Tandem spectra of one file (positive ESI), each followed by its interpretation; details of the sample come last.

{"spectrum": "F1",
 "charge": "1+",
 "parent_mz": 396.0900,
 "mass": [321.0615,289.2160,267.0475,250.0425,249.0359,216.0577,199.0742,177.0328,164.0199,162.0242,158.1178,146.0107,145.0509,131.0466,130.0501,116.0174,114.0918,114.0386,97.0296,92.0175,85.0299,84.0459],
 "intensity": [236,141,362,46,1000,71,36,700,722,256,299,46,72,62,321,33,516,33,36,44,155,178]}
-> Mass differences fit C5H7NO3 to 267.0475. By mass alone: 85.0299 C4H5O2+, 84.0459 C4H6NO+. Possible markers: 84.0459 (glutamate or glutamine fragment). Eluted at 0.6 min.

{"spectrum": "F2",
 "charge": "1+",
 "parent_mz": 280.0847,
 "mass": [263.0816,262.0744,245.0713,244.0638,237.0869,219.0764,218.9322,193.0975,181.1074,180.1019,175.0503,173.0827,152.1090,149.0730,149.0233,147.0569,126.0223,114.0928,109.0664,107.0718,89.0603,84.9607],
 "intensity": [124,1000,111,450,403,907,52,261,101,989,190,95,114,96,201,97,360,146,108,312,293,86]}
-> Mass differences fit H2O to 262.0744, 2 H2O to 244.0638. Formula candidates: C13H15ClN3O2+ (88% of fragment height). If right, neutral C13H14ClN3O2, [M+H]+. If C13H15ClN3O2+: peaks explained: 262.0744 C13H13ClN3O+, 244.0638 C13H11ClN3+, 193.0975 C10H13N2O2+, 180.1019 C10H14NO2+, 175.0503 C9H7N2O2+, 114.0928 C6H12NO+, 109.0664 C7H9O+. Eluted at 1.4 min.

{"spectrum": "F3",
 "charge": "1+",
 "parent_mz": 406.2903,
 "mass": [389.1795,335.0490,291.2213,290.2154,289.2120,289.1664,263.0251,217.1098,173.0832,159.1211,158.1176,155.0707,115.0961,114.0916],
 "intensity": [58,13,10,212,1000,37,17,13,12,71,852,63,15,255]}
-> Formula candidates: C21H45NO2PS+ (77% of fragment height). Eluted at 0.9 min.

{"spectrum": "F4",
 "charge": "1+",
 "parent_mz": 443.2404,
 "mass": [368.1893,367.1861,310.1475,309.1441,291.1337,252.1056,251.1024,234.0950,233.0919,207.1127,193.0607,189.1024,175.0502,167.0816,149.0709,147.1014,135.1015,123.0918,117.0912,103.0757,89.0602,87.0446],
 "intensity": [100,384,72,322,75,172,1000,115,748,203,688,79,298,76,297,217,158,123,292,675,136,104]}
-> By mass alone: 135.1015 C6H15O3+, 89.0602 C4H9O2+, 87.0446 C4H7O2+. Eluted at 3.7 min.

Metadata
Organism or sample type: Homo sapiens
MS platform: Q Exactive
Preparation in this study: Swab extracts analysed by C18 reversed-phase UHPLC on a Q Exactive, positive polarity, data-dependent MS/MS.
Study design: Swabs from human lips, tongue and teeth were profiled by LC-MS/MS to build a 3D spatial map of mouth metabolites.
Method: C18 RP-UHPLC, Q Exactive, positive mode
Material: mouth swab
Project: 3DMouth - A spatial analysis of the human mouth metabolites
Keywords: Human, Swab, Mouth, Teeth
